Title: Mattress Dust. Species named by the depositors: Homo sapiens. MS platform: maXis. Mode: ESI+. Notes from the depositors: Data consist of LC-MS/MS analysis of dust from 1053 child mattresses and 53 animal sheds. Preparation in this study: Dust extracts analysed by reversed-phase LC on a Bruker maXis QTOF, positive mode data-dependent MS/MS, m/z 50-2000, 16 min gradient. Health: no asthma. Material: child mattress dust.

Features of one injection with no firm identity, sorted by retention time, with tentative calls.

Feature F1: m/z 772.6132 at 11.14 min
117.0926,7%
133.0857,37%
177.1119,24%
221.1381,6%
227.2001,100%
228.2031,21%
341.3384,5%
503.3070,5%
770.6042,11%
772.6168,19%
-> [M+NH4]+ of C40H82O12; a weak lead is CCCCCCCCCCCCCCCCCCOCCOCCOCCOCCOCCOCCOCCOCCOCCOCCOCCO or something close to it. A better scan would help confirm this.
Candidates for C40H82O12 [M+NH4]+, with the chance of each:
  0.36 CCCCCCCCCCCCCCCCCCOCCOCCOCCOCCOCCOCCOCCOCCOCCOCCOCCO
  0.64 something else

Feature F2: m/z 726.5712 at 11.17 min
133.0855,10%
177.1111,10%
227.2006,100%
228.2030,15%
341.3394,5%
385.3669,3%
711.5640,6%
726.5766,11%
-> Likely CCCCCCCCCCCC(=O)OCCOCCOCCOCCOCCOCCOCCOCCOCCOCCCCCCCC or a close isomer (C38H76O11, [M+NH4]+).
Candidates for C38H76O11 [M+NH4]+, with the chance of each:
  0.72 CCCCCCCCCCCC(=O)OCCOCCOCCOCCOCCOCCOCCOCCOCCOCCCCCCCC
  0.28 something else

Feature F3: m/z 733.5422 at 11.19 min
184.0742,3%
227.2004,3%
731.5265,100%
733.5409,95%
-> Best ion formula, uncertain: C38H78NaO11+. A better scan would help confirm this.

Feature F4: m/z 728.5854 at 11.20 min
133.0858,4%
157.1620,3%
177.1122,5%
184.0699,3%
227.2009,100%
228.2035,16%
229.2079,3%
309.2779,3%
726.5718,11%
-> [M+NH4]+ of C38H78O11; a weak lead is CCCCCCCCCCCCCCCCCCOCCOCCOCCOCCOCCOCCOCCOCCOCCOCCO or something close to it. A better scan would help confirm this.
Candidates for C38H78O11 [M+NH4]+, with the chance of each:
  0.31 CCCCCCCCCCCCCCCCCCOCCOCCOCCOCCOCCOCCOCCOCCOCCOCCO
  0.69 something else

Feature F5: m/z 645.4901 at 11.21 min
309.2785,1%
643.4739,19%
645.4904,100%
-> The ion is C34H70NaO9+. Another ion of the same compound would help confirm this.

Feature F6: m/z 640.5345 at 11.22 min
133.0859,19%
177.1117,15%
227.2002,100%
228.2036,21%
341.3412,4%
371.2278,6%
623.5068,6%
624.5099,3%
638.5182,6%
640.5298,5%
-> [M+NH4]+ of C34H70O9; a weak lead is CCCCCCCCCCCCCCCCCCOCCOCCOCCOCCOCCOCCOCCOCCO or something close to it. Class: Organooxygen compounds.
Candidates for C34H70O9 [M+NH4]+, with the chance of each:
  0.39 CCCCCCCCCCCCCCCCCCOCCOCCOCCOCCOCCOCCOCCOCCO
  0.61 something else

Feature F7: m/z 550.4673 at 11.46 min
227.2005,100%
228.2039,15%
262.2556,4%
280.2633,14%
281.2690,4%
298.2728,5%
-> Candidate ion formulas, none certain: C37H60NO2+ (score 0.13, explains 83%).

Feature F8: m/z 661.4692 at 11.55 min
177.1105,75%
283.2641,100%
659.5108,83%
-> Best ion formula, uncertain: C34H70KO9+. Another ion of the same compound would help confirm this.

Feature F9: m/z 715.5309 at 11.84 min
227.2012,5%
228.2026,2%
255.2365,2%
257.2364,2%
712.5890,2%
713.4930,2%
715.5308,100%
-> The ion is C38H76NaO10+. Another ion of the same compound would help confirm this.

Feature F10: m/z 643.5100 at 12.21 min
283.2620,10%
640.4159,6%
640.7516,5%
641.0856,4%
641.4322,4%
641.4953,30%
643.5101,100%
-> Candidate ion formulas, none certain: C44H67O3+ (score 0.11, explains 49%).

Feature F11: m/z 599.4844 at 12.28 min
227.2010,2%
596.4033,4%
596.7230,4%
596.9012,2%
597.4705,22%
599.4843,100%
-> Best ion formula, uncertain: C35H67O7+. A better scan would help confirm this.

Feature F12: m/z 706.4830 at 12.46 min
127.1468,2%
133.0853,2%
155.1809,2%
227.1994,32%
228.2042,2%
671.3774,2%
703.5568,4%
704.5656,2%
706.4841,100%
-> Fragments with one fitting formula: 155.1809 C11H23+, 127.1468 C9H19+.

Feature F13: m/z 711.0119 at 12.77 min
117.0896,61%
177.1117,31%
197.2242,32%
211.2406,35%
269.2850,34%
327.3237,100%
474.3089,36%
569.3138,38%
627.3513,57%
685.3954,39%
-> Not annotated.

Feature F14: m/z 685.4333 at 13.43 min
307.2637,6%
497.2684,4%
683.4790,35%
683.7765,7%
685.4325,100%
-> The ion is C42H63NaO4P+. Another ion of the same compound would help confirm this.
